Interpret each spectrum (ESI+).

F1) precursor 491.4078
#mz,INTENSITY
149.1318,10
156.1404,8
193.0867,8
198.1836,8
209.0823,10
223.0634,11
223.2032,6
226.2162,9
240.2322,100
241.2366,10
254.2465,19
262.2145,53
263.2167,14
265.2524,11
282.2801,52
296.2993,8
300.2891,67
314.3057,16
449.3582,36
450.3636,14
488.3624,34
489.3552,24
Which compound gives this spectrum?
The ion is C29H56NaO4+. Another ion of the same compound would help confirm this. Elutes at 7.0 min.

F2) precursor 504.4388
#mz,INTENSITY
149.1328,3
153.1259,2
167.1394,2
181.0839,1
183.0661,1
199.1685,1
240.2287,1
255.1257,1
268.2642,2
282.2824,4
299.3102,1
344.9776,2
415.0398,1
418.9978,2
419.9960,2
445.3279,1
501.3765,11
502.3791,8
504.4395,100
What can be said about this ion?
The ion is C30H59NNaO3+. Another ion of the same compound would help confirm this. Elutes at 7.1 min.

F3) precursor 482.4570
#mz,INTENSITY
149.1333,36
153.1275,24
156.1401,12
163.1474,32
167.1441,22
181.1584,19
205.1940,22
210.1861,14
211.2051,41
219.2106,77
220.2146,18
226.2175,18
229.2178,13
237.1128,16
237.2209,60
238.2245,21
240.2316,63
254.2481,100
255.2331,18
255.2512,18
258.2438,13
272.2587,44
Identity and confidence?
Fragments: 254.2481 C16H32NO+, 219.2106 C16H27+. Ion C30H60NO3+, likely [M+H]+ of C30H59NO3; structure open. Class: Fatty Acyls. (p = 0.74). Elutes at 7.1 min.

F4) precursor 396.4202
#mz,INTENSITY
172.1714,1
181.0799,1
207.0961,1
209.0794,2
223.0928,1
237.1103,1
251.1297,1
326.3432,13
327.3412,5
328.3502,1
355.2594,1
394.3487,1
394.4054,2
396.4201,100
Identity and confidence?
The ion is C26H54NO+. This scan alone may not settle the call. Elutes at 7.1 min.

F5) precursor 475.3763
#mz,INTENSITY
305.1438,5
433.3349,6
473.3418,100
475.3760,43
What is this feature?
The ion is C28H52NaO4+. Another ion of the same compound would help confirm this. Much of the strong signal is not assigned to this ion. Elutes at 7.1 min.

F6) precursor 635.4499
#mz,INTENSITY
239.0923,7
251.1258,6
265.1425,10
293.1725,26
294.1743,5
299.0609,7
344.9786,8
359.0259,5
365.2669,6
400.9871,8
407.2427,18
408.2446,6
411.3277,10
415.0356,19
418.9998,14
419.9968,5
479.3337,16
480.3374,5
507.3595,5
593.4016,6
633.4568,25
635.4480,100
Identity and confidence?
Precursor loses C3H6 to 593.4016. Ion formula probably C35H64NaO8+. This scan alone may not settle the call. Elutes at 7.1 min.

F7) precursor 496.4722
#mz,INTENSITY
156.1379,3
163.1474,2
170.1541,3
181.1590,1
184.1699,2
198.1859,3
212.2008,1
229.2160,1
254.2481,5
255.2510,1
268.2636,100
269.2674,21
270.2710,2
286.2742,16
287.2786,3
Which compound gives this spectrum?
Peaks explained: 286.2742 C17H36NO2+, 268.2636 C17H34NO+, 254.2481 C16H32NO+. Ion C31H62NO3+, likely [M+H]+ of C31H61NO3; structure open. (p = 0.81). Elutes at 7.1 min.

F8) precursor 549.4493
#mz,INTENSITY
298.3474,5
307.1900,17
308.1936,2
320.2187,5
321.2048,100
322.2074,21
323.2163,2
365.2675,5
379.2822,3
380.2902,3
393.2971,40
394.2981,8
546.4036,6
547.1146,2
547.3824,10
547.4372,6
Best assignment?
Ion formula probably C32H62NaO5+. Another ion of the same compound would help confirm this. Elutes at 7.1 min.

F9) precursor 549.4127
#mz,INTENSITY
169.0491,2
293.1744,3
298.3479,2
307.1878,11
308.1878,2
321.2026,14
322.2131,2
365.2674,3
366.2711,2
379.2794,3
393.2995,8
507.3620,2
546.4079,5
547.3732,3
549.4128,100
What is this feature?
Ion C31H58NaO6+, likely [M+Na]+ of C31H58O6; structure open. Class: Glycerolipids. This scan alone may not settle the call. (p = 0.92). Elutes at 7.2 min.

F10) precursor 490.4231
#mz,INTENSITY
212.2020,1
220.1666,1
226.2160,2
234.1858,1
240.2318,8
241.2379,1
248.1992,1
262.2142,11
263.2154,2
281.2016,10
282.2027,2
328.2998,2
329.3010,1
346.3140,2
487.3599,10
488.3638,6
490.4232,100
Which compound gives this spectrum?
The ion is C29H57NNaO3+. Another ion of the same compound would help confirm this. Elutes at 7.2 min.

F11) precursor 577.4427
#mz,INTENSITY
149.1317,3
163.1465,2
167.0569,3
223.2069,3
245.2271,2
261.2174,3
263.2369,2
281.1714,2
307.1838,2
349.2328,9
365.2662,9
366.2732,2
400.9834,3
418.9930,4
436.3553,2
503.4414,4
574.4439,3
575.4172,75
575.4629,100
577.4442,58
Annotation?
Ion formula probably C33H62NaO6+. This scan alone may not settle the call. Much of the strong signal is not assigned to this ion. Elutes at 7.2 min.

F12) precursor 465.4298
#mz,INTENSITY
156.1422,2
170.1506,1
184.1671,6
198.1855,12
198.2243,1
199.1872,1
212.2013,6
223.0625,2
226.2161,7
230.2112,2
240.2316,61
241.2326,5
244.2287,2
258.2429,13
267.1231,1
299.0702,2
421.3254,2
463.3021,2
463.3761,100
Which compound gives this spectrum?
Ion formula probably C30H57O3+. Another ion of the same compound would help confirm this. Much of the strong signal is not assigned to this ion. Elutes at 7.2 min.

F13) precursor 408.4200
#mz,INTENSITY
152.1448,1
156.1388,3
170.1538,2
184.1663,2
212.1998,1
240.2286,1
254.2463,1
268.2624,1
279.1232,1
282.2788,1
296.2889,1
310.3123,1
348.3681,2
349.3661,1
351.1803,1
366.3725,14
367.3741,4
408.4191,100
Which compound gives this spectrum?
Precursor loses C3H6 to 366.3725. Ion formula probably C27H54NO+. This scan alone may not settle the call. (p = 0.69). Elutes at 7.2 min.

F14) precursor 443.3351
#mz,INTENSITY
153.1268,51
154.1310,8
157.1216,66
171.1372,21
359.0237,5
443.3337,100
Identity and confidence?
Likely siloxane background ion. This scan alone may not settle the call. (p = 0.93). Elutes at 7.2 min.

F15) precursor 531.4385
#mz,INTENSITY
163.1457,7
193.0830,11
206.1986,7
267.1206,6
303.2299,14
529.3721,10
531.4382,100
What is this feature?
Tentatively CCCCCCCCCCCCCC(=O)OC(CC=CCCCCCCCC(=O)O)CCCCCC or a related isomer (C32H60O4, [M+Na]+). Class: Fatty Acyls. Another ion of the same compound would help confirm this. (p = 0.50). Elutes at 7.3 min.

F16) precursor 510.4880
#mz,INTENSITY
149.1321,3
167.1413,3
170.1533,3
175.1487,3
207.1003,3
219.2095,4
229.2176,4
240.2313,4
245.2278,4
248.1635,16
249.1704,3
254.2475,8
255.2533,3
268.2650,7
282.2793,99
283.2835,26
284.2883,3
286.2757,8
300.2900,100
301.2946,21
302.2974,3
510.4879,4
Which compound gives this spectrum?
Ion formula probably C32H64NO3+. This scan alone may not settle the call. (p = 0.90). Elutes at 7.3 min.

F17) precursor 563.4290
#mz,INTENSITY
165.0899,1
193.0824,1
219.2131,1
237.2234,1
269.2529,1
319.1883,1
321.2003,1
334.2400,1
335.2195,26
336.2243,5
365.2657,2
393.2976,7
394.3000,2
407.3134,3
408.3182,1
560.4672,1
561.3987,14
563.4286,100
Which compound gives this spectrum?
Ion formula probably C32H60NaO6+. This scan alone may not settle the call. (p = 0.77). Elutes at 7.3 min.

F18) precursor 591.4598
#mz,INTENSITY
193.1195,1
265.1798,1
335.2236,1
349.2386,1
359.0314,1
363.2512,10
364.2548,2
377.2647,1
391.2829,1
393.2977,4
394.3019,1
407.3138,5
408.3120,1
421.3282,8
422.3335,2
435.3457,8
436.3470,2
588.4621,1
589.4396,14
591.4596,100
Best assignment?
Ion C34H64NaO6+, likely [M+Na]+ of C34H64O6; structure open. Another ion of the same compound would help confirm this. (p = 0.71). Elutes at 7.4 min.

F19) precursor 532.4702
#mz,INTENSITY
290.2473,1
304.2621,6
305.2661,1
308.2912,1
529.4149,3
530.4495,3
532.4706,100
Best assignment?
The ion is C32H63NNaO3+. Another ion of the same compound would help confirm this. Elutes at 7.4 min.

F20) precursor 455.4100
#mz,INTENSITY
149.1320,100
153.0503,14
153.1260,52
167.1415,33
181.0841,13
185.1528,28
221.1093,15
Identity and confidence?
Fragment formulas: 185.1528 C11H21O2+, 149.1320 C11H17+. Ion C28H55O4+, likely [M+H]+ of C28H54O4; structure open. (p = 0.95). Elutes at 7.5 min.
Chance of each structure for C28H54O4 [M+H]+: 3-heptadecanoyloxyundecanoic acid, CCCCCCCCCCCCCCCCC(=O)OC(CCCCCCCC)CC(=O)O, p=0.30; 3-tetradecanoyloxytetradecanoic acid, CCCCCCCCCCCCCC(=O)OC(CCCCCCCCCCC)CC(=O)O, p=0.07; CCCCCCCCCCCCC(=O)OC(CCCCCCCCCCCC)CC(=O)O, p=0.05; something else, p=0.58

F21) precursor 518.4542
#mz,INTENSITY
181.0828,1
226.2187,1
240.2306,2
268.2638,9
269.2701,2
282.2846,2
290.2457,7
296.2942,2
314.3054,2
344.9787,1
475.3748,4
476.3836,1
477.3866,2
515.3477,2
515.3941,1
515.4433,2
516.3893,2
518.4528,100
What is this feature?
Ion formula probably C31H61NNaO3+. Another ion of the same compound would help confirm this. Elutes at 7.5 min.

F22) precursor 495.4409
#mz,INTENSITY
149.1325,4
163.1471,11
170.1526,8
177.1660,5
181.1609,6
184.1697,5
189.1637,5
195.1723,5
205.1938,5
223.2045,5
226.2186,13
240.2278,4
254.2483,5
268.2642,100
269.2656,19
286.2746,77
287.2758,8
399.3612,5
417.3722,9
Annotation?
Fragment formulas: 417.3722 C28H49O2+, 399.3612 C28H47O+, 189.1637 C14H21+, 163.1471 C12H19+, 149.1325 C11H17+. Ion formula probably C31H59O4+. Much of the strong signal is not assigned to this ion. Elutes at 7.5 min.

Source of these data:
Instrument: maXis
Preparation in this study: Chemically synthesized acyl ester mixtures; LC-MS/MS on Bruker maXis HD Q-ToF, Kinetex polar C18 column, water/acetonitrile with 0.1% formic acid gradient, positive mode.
Material: synthetic acyl ester mixture with fatty acid C14:0
Run type: standard
Method: LC-MS/MS, maXis Q-ToF, positive mode
Data set: Synthetic mixtures of acyl esters
